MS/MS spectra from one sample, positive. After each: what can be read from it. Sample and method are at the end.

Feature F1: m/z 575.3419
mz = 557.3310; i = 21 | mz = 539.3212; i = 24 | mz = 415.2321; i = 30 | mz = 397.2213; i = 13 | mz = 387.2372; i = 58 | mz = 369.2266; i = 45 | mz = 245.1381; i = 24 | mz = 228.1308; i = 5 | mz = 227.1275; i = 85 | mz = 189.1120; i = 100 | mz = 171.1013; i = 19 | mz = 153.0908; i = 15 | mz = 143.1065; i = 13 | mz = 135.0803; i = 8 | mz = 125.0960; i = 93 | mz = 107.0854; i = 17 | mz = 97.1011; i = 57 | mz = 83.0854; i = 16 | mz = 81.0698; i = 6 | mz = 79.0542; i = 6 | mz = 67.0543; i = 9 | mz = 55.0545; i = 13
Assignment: Tentative composition C29H51O11+. Retention time: 342 s.
Peaks:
55.0545 = C4H7+
67.0543 = C5H7+
79.0542 = C6H7+
81.0698 = C6H9+
83.0854 = C6H11+
97.1011 = C7H13+
107.0854 = C8H11+
125.0960 = C8H13O+
135.0803 = C9H11O+
143.1065 = C8H15O2+
153.0908 = C9H13O2+
171.1013 = C9H15O3+
189.1120 = C9H17O4+
227.1275 = C12H19O4+
245.1381 = C12H21O5+
369.2266 = C20H33O6+
387.2372 = C20H35O7+ (C9H16O4 lost)
397.2213 = C21H33O7+ (C8H18O4 lost)
415.2321 = C21H35O8+ (C8H16O3 lost)
539.3212 = C29H47O9+ (2 H2O lost)
557.3310 = C29H49O10+ (H2O lost)

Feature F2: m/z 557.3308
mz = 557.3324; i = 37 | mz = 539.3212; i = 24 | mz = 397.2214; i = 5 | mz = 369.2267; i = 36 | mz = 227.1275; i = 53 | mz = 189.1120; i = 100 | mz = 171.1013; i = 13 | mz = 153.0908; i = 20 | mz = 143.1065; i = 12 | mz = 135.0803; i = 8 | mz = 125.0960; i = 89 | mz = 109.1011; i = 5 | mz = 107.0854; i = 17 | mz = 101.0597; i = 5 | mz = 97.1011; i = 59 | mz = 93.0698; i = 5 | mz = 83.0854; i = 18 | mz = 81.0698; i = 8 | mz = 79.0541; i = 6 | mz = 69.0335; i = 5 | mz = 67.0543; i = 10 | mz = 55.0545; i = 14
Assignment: Tentative composition C29H49O10+. A better scan would help confirm this. Estimated probability 0.89. Retention time: 343 s.
Peaks:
55.0545 = C4H7+
67.0543 = C5H7+
69.0335 = C4H5O+
79.0541 = C6H7+
81.0698 = C6H9+
83.0854 = C6H11+
93.0698 = C7H9+
97.1011 = C7H13+
101.0597 = C5H9O2+
107.0854 = C8H11+
109.1011 = C8H13+
125.0960 = C8H13O+
135.0803 = C9H11O+
143.1065 = C8H15O2+
153.0908 = C9H13O2+
171.1013 = C9H15O3+
189.1120 = C9H17O4+
227.1275 = C12H19O4+
369.2267 = C20H33O6+ (C9H16O4 lost)
397.2214 = C21H33O7+ (C8H16O3 lost)
539.3212 = C29H47O9+ (H2O lost)
557.3324 = C29H49O10+ (precursor)

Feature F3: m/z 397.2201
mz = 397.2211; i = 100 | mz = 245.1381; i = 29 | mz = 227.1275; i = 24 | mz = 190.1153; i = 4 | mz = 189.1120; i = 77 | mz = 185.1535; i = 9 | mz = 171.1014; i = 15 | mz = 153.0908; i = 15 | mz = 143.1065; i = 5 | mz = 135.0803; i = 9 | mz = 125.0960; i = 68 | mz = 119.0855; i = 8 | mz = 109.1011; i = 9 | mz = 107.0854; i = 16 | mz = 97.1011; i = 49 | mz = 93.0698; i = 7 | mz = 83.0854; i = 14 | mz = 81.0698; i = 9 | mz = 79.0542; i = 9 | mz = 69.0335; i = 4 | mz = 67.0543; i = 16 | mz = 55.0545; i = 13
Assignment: Tentative composition C21H33O7+. Possibly formed in the source. Estimated probability 0.88. Retention time: 349 s.
Peaks:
55.0545 = C4H7+
67.0543 = C5H7+
69.0335 = C4H5O+
79.0542 = C6H7+
81.0698 = C6H9+
83.0854 = C6H11+
93.0698 = C7H9+
97.1011 = C7H13+
107.0854 = C8H11+
109.1011 = C8H13+
119.0855 = C9H11+
125.0960 = C8H13O+
135.0803 = C9H11O+
143.1065 = C8H15O2+
153.0908 = C9H13O2+
171.1014 = C9H15O3+
185.1535 = C11H21O2+
189.1120 = C9H17O4+
227.1275 = C12H19O4+ (C9H14O3 lost)
245.1381 = C12H21O5+ (C9H12O2 lost)
397.2211 = C21H33O7+ (precursor)

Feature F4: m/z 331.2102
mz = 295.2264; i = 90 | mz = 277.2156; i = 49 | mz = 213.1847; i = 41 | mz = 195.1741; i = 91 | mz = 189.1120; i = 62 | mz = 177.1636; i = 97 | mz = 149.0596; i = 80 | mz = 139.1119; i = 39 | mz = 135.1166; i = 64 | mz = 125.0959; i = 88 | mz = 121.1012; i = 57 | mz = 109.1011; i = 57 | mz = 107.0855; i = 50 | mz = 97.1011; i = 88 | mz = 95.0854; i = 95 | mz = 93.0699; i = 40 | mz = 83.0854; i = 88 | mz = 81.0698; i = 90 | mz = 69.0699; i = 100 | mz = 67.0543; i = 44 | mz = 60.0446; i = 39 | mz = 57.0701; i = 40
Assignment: Tentative composition C17H31O6+. A better scan would help confirm this. Estimated probability 0.71. Retention time: 341 s.
Peaks:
57.0701 = C4H9+
67.0543 = C5H7+
69.0699 = C5H9+
81.0698 = C6H9+
83.0854 = C6H11+
93.0699 = C7H9+
95.0854 = C7H11+
97.1011 = C7H13+
107.0855 = C8H11+
109.1011 = C8H13+
121.1012 = C9H13+
125.0959 = C8H13O+
135.1166 = C10H15+ (C7H16O6 lost)
139.1119 = C9H15O+ (C8H16O5 lost)
149.0596 = C9H9O2+ (C8H22O4 lost)
177.1636 = C13H21+ (C4H10O6 lost)
189.1120 = C9H17O4+ (C8H14O2 lost)
195.1741 = C13H23O+ (C4H8O5 lost)
213.1847 = C13H25O2+ (C4H6O4 lost)

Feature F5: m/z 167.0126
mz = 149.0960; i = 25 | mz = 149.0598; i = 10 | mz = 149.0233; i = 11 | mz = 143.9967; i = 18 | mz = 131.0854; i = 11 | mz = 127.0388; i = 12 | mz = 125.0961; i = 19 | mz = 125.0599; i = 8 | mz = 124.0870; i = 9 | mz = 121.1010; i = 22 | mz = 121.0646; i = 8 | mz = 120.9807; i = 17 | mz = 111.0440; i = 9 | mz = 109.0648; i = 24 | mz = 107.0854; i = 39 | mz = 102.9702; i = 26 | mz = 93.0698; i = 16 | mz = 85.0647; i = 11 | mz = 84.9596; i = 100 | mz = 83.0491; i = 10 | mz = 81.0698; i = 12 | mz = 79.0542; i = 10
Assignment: Reads as calcium adduct ion (CaC5H7N2O2+). A better scan would help confirm this. Estimated probability 0.87. Retention time: 339 s.

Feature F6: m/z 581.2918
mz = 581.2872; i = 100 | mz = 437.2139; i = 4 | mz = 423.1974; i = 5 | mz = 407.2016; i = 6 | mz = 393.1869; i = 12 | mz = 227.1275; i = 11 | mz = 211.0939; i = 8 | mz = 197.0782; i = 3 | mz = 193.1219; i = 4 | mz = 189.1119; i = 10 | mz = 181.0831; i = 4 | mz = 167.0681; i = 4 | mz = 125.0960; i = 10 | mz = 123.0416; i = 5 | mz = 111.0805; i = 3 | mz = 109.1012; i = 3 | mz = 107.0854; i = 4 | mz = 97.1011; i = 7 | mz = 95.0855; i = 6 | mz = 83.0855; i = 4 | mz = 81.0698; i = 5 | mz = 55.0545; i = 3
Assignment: Low-mass fragments fit 125.0960 C8H13O+, 111.0805 C7H11O+, 109.1012 C8H13+, 107.0854 C8H11+, 97.1011 C7H13+, 95.0855 C7H11+, 83.0855 C6H11+, 81.0698 C6H9+, 55.0545 C4H7+. Formula candidates: C28H46NaO11+ (score 0.15, explains 95%). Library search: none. Retention time: 344 s.

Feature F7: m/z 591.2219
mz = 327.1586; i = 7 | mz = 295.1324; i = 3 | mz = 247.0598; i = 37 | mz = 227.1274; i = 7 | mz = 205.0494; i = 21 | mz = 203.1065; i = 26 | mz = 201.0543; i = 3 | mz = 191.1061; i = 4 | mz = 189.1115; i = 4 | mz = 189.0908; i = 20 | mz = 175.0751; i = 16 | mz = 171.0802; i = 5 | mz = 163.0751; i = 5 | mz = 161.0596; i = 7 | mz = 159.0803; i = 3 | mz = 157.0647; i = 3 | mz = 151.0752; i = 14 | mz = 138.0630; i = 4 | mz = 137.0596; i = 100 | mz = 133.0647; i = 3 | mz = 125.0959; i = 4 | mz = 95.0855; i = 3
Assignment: Formula candidates: C33H35O10+ (score 0.81, explains 97%). If right, neutral C33H34O10, [M+H]+. Under C33H35O10+: fragments: 327.1586 C20H23O4+, 247.0598 C13H11O5+, 227.1274 C12H19O4+, 205.0494 C11H9O4+, 203.1065 C13H15O2+, 189.0908 C12H13O2+, 175.0751 C11H11O2+, 171.0802 C12H11O+, 163.0751 C10H11O2+, 161.0596 C10H9O2+, 151.0752 C9H11O2+, 137.0596 C8H9O2+, 125.0959 C8H13O+. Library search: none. Retention time: 347 s.

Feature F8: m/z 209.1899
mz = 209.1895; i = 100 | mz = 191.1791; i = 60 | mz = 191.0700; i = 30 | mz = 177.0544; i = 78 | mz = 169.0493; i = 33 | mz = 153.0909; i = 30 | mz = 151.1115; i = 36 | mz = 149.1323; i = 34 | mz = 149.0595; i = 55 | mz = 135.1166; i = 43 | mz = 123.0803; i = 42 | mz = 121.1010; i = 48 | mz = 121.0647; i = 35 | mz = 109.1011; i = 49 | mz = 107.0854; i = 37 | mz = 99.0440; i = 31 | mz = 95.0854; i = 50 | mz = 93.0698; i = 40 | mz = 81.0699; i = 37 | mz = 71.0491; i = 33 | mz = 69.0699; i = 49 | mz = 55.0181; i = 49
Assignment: C14H25O+; most likely C14H24O as [M+H]+. No structure assigned. Estimated probability 0.91. Retention time: 338 s.
Peaks:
55.0181 = C3H3O+ (C11H22 lost)
69.0699 = C5H9+ (C9H16O lost)
71.0491 = C4H7O+ (C10H18 lost)
81.0699 = C6H9+ (C8H16O lost)
93.0698 = C7H9+ (C7H16O lost)
95.0854 = C7H11+ (C7H14O lost)
107.0854 = C8H11+ (C6H14O lost)
109.1011 = C8H13+ (C6H12O lost)
121.1010 = C9H13+ (C5H12O lost)
123.0803 = C8H11O+ (C6H14 lost)
135.1166 = C10H15+ (C4H10O lost)
149.1323 = C11H17+ (C3H8O lost)
151.1115 = C10H15O+ (C4H10 lost)
191.1791 = C14H23+ (H2O lost)
209.1895 = C14H25O+ (precursor)

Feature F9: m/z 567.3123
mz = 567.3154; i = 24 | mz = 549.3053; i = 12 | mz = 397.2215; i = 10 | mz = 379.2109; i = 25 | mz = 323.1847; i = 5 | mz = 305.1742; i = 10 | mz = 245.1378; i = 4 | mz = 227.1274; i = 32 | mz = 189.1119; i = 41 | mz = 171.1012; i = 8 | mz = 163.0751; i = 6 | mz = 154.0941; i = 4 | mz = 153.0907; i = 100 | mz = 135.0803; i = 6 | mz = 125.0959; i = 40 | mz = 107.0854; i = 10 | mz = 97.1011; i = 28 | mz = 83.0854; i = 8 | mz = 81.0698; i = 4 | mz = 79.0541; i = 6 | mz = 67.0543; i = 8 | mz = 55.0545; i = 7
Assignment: Tentative composition C28H48NaO10+. This ion alone may not settle the call. Estimated probability 0.57. Retention time: 347 s.
Peaks:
55.0545 = C4H7+
67.0543 = C5H7+
79.0541 = C6H7+
81.0698 = C6H9+
83.0854 = C6H11+
97.1011 = C7H13+
107.0854 = C8H11+
125.0959 = C8H13O+
135.0803 = C9H11O+
153.0907 = C9H13O2+
163.0751 = C10H11O2+
171.1012 = C9H15O3+
189.1119 = C9H17O4+
227.1274 = C12H19O4+
245.1378 = C12H21O5+
305.1742 = C18H25O4+
323.1847 = C18H27O5+
379.2109 = C21H31O6+ (C7H17NaO4 lost)
397.2215 = C21H33O7+ (C7H15NaO3 lost)
567.3154 = C28H48NaO10+ (precursor)

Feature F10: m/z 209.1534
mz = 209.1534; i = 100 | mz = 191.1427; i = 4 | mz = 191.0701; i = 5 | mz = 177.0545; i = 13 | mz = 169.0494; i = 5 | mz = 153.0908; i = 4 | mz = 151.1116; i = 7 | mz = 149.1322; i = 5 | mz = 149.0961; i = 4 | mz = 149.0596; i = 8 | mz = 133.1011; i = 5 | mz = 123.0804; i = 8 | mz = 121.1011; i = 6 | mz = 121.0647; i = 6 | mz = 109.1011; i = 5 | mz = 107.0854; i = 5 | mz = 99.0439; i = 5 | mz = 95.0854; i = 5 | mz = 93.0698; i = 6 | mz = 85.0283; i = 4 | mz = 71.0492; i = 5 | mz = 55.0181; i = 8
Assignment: The ion is C13H21O2+. Estimated probability 1.00. Retention time: 344 s.
Peaks:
55.0181 = C3H3O+ (C10H18O lost)
71.0492 = C4H7O+ (C9H14O lost)
85.0283 = C4H5O2+ (C9H16 lost)
93.0698 = C7H9+ (C6H12O2 lost)
95.0854 = C7H11+ (C6H10O2 lost)
99.0439 = C5H7O2+ (C8H14 lost)
107.0854 = C8H11+ (C5H10O2 lost)
109.1011 = C8H13+ (C5H8O2 lost)
121.0647 = C8H9O+ (C5H12O lost)
121.1011 = C9H13+ (C4H8O2 lost)
123.0804 = C8H11O+ (C5H10O lost)
133.1011 = C10H13+ (C3H8O2 lost)
149.0961 = C10H13O+ (C3H8O lost)
149.1322 = C11H17+ (C2H4O2 lost)
151.1116 = C10H15O+ (C3H6O lost)
153.0908 = C9H13O2+ (C4H8 lost)
191.1427 = C13H19O+ (H2O lost)
209.1534 = C13H21O2+ (precursor)

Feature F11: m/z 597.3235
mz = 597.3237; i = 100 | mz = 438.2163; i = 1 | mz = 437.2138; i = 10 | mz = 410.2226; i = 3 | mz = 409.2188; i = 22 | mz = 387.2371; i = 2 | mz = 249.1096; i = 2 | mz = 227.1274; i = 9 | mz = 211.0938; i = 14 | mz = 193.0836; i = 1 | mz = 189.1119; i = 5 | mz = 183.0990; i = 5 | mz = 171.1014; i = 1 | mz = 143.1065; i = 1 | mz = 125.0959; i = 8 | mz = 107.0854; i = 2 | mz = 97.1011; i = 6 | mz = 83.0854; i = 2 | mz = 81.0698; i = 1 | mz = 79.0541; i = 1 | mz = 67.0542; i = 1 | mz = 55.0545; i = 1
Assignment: Tentative composition C29H50NaO11+. Retention time: 340 s.
Peaks:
55.0545 = C4H7+
79.0541 = C6H7+
83.0854 = C6H11+
97.1011 = C7H13+
107.0854 = C8H11+
125.0959 = C8H13O+
143.1065 = C8H15O2+
183.0990 = C8H16NaO3+
189.1119 = C9H17O4+
211.0938 = C9H16NaO4+
227.1274 = C12H19O4+
249.1096 = C12H18NaO4+
387.2371 = C20H35O7+
409.2188 = C20H34NaO7+ (C9H16O4 lost)
437.2138 = C21H34NaO8+ (C8H16O3 lost)
597.3237 = C29H50NaO11+ (precursor)

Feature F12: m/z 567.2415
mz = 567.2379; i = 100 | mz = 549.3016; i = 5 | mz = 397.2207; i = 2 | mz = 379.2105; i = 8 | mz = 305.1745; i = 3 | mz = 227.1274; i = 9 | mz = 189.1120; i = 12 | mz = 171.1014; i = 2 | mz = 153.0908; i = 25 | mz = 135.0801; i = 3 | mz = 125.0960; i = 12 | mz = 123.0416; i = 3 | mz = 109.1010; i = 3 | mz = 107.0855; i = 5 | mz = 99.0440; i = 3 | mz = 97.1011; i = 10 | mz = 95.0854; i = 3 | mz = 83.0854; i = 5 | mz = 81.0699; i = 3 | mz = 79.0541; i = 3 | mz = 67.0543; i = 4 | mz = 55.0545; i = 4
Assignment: C26H40NaO12+; most likely C26H40O12 as [M+Na]+. No structure assigned. Estimated probability 0.81. Retention time: 345 s.
Peaks:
55.0545 = C4H7+
67.0543 = C5H7+
79.0541 = C6H7+
81.0699 = C6H9+
83.0854 = C6H11+
95.0854 = C7H11+
97.1011 = C7H13+
99.0440 = C5H7O2+
107.0855 = C8H11+
109.1010 = C8H13+
123.0416 = C5H8NaO2+
125.0960 = C8H13O+
135.0801 = C9H11O+
153.0908 = C9H13O2+
171.1014 = C9H15O3+
189.1120 = C9H17O4+
227.1274 = C12H19O4+
305.1745 = C18H25O4+
379.2105 = C21H31O6+ (C5H9NaO6 lost)
567.2379 = C26H40NaO12+ (precursor)

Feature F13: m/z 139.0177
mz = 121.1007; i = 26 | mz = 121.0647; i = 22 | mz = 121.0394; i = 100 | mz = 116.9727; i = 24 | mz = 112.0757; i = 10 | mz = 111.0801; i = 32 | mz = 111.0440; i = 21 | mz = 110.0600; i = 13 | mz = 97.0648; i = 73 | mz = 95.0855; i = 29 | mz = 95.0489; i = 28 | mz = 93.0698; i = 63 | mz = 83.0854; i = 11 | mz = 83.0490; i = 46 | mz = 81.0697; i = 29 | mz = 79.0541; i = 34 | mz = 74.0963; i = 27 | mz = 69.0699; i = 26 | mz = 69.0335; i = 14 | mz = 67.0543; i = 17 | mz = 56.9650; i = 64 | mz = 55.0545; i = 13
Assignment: Low-mass fragments fit 55.0545 C4H7+. Formula: undetermined. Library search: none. Retention time: 338 s.

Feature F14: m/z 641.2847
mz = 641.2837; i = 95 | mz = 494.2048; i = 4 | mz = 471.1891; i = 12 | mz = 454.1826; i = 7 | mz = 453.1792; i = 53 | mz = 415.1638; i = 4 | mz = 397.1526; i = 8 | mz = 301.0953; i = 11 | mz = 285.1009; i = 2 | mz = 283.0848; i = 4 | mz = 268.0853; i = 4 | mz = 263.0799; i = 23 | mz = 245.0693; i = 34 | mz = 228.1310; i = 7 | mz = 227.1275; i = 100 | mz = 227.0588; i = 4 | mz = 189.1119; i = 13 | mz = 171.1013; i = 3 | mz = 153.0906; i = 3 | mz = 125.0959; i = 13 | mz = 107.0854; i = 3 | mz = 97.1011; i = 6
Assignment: Low-mass fragments fit 125.0959 C8H13O+, 97.1011 C7H13+. Formula: undetermined. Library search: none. Retention time: 348 s.

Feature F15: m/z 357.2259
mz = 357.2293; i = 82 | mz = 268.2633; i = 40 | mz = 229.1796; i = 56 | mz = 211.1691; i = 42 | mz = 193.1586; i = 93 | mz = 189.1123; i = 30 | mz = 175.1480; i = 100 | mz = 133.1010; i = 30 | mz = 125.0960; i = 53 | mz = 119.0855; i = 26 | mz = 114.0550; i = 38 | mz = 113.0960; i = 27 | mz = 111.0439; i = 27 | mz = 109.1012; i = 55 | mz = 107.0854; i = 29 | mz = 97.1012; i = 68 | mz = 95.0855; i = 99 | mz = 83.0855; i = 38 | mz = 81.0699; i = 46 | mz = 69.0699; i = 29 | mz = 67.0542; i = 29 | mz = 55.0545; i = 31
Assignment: Mass differences fit C6H10O4 to 211.1691. Low-mass fragments fit 133.1010 C10H13+, 125.0960 C8H13O+, 119.0855 C9H11+, 114.0550 C5H8NO2+, 113.0960 C7H13O+, 111.0439 C6H7O2+, 109.1012 C8H13+, 107.0854 C8H11+, 97.1012 C7H13+, 95.0855 C7H11+, 83.0855 C6H11+, 81.0699 C6H9+, 69.0699 C5H9+, 67.0542 C5H7+, 55.0545 C4H7+. Formula: undetermined. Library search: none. Retention time: 343 s.

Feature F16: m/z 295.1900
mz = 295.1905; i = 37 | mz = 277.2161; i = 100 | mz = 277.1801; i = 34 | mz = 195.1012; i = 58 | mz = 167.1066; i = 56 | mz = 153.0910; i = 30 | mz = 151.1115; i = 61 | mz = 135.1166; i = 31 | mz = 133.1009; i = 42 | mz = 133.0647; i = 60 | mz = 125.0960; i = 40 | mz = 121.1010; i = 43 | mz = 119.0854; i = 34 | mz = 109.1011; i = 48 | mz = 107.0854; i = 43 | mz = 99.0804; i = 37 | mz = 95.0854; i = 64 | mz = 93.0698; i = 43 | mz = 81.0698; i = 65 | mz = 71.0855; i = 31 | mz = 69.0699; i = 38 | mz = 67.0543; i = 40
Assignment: The ion is C17H27O4+. Estimated probability 1.00. Retention time: 344 s.
Peaks:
67.0543 = C5H7+
69.0699 = C5H9+
71.0855 = C5H11+
81.0698 = C6H9+
93.0698 = C7H9+
95.0854 = C7H11+
99.0804 = C6H11O+ (C11H16O3 lost)
107.0854 = C8H11+ (C9H16O4 lost)
109.1011 = C8H13+ (C9H14O4 lost)
119.0854 = C9H11+ (C8H16O4 lost)
121.1010 = C9H13+ (C8H14O4 lost)
125.0960 = C8H13O+ (C9H14O3 lost)
133.0647 = C9H9O+ (C8H18O3 lost)
133.1009 = C10H13+ (C7H14O4 lost)
135.1166 = C10H15+ (C7H12O4 lost)
151.1115 = C10H15O+ (C7H12O3 lost)
153.0910 = C9H13O2+ (C8H14O2 lost)
167.1066 = C10H15O2+ (C7H12O2 lost)
195.1012 = C11H15O3+ (C6H12O lost)
277.1801 = C17H25O3+ (H2O lost)
295.1905 = C17H27O4+ (precursor)

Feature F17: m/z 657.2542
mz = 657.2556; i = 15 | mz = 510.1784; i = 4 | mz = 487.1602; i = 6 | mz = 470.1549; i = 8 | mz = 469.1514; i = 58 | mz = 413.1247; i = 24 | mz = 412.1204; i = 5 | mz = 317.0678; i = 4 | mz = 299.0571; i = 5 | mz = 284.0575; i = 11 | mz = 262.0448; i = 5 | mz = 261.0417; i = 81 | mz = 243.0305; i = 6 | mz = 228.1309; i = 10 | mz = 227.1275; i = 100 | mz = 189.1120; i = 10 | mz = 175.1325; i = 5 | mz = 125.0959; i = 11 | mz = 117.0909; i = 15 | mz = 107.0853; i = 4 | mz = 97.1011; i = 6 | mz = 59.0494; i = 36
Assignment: Low-mass fragments fit 125.0959 C8H13O+, 117.0909 C6H13O2+, 97.1011 C7H13+, 59.0494 C3H7O+. Formula: undetermined. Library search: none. Retention time: 348 s.

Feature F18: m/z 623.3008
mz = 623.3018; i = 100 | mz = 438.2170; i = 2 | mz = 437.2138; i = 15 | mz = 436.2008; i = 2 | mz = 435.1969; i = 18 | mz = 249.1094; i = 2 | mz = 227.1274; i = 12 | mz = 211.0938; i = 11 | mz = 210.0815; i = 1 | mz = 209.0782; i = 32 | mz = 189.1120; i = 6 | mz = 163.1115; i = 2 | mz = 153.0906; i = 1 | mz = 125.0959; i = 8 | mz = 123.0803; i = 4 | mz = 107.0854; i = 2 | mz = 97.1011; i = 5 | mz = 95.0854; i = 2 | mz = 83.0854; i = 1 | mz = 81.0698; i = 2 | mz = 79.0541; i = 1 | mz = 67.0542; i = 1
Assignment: Tentative composition C30H48NaO12+. Estimated probability 0.58. Retention time: 338 s.
Peaks:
81.0698 = C6H9+
83.0854 = C6H11+
95.0854 = C7H11+
97.1011 = C7H13+
107.0854 = C8H11+
123.0803 = C8H11O+
125.0959 = C8H13O+
153.0906 = C9H13O2+
163.1115 = C11H15O+
189.1120 = C9H17O4+
209.0782 = C9H14NaO4+
211.0938 = C9H16NaO4+
227.1274 = C12H19O4+
249.1094 = C12H18NaO4+
435.1969 = C21H32NaO8+ (C9H16O4 lost)
437.2138 = C21H34NaO8+ (C9H14O4 lost)
623.3018 = C30H48NaO12+ (precursor)

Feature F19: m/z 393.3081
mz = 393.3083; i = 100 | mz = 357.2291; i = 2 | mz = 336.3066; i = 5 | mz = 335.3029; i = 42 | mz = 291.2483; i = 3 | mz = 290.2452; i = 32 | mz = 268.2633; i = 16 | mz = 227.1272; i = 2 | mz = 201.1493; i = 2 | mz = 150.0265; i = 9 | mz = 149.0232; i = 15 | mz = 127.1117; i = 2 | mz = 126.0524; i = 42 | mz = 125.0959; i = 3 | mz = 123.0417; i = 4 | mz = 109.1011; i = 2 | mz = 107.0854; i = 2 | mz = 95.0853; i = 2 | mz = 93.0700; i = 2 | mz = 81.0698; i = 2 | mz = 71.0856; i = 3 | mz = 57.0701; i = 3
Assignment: [M+Na]+ of C21H42N2O3; a weak lead is Myristamidopropyl betaine, CCCCCCCCCCCCCC(=O)NCCC[N+](C)(C)CC(=O)[O-] or something close to it. Class: Carboxylic acids and derivatives. Estimated probability 0.70. Retention time: 346 s.
Peaks:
57.0701 = C4H9+
71.0856 = C5H11+
81.0698 = C6H9+
93.0700 = C7H9+
95.0853 = C7H11+
107.0854 = C8H11+
109.1011 = C8H13+
123.0417 = C5H8NaO2+
125.0959 = C8H13O+
126.0524 = C4H9NNaO2+
127.1117 = C8H15O+
201.1493 = C11H21O3+ (C10H21N2Na lost)
268.2633 = C17H34NO+ (C4H8NNaO2 lost)
290.2452 = C17H33NNaO+ (C4H9NO2 lost)
335.3029 = C19H40N2NaO+ (C2H2O2 lost)
393.3083 = C21H42N2NaO3+ (precursor)
Structure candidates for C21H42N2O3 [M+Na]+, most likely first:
Myristamidopropyl betaine, CCCCCCCCCCCCCC(=O)NCCC[N+](C)(C)CC(=O)[O-] (70%)
not listed (30%)

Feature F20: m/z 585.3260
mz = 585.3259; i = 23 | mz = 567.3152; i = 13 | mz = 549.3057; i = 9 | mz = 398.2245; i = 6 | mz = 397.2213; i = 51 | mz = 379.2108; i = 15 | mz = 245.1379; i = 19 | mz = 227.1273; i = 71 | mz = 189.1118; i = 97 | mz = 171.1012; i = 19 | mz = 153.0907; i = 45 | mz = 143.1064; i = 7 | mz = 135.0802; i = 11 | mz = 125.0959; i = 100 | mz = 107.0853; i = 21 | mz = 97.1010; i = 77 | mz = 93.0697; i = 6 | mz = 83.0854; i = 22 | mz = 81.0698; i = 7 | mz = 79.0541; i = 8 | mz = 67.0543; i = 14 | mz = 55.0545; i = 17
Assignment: Tentative composition C30H49O11+. Estimated probability 0.88. Retention time: 346 s.
Peaks:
55.0545 = C4H7+
67.0543 = C5H7+
79.0541 = C6H7+
81.0698 = C6H9+
83.0854 = C6H11+
93.0697 = C7H9+
97.1010 = C7H13+
107.0853 = C8H11+
125.0959 = C8H13O+
135.0802 = C9H11O+
143.1064 = C8H15O2+
153.0907 = C9H13O2+
171.1012 = C9H15O3+
189.1118 = C9H17O4+
227.1273 = C12H19O4+
245.1379 = C12H21O5+
379.2108 = C21H31O6+
397.2213 = C21H33O7+ (C9H16O4 lost)
549.3057 = C30H45O9+ (2 H2O lost)
567.3152 = C30H47O10+ (H2O lost)
585.3259 = C30H49O11+ (precursor)

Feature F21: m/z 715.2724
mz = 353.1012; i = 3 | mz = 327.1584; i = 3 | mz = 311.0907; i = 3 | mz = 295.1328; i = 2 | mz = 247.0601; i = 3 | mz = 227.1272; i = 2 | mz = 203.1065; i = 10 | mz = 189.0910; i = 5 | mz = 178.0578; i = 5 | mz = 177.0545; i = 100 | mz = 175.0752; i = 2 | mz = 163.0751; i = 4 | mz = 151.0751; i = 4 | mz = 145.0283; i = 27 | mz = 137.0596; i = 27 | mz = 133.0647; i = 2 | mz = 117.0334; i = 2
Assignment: Tentative composition C40H43O12+. Class: Dibenzylbutane lignans. Estimated probability 0.88. Retention time: 347 s.
Peaks:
137.0596 = C8H9O2+
145.0283 = C9H5O2+
151.0751 = C9H11O2+
177.0545 = C10H9O3+
189.0910 = C12H13O2+
203.1065 = C13H15O2+

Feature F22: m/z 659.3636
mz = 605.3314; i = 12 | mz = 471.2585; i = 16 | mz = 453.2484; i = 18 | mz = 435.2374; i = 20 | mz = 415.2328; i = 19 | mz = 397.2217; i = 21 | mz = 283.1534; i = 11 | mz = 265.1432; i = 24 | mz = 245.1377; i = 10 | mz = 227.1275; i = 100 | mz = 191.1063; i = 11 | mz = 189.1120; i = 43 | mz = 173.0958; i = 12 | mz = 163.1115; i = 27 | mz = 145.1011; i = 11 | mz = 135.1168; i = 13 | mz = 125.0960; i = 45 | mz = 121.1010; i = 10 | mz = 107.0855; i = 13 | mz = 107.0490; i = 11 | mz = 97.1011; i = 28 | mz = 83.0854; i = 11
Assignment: Mass differences fit 3 H2O to 605.3314. Formula candidates: C33H55O13+ (score 0.65, explains 100%). If right, neutral C33H54O13, [M+H]+. Under C33H55O13+: fragment formulas: 605.3314 C33H49O10+, 471.2585 C24H39O9+, 453.2484 C24H37O8+, 435.2374 C24H35O7+, 415.2328 C21H35O8+, 397.2217 C21H33O7+, 283.1534 C15H23O5+, 265.1432 C15H21O4+, 245.1377 C12H21O5+, 227.1275 C12H19O4+, 191.1063 C12H15O2+, 189.1120 C9H17O4+, 173.0958 C12H13O+, 163.1115 C11H15O+, 145.1011 C11H13+, 135.1168 C10H15+, 125.0960 C8H13O+, 121.1010 C9H13+, 107.0855 C8H11+, 107.0490 C7H7O+, 97.1011 C7H13+, 83.0854 C6H11+. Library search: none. Retention time: 339 s.

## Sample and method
Source given for the study: built environment
Acquired on: Q Exactive
Study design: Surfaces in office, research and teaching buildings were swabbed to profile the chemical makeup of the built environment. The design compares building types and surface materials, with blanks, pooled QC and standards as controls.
Extract: 50% ethanol
Method: C18 positive ESI Q Exactive Plus
Setting: research building
Surface location: elevator_floorButton
Material: plastic surface swab
Project: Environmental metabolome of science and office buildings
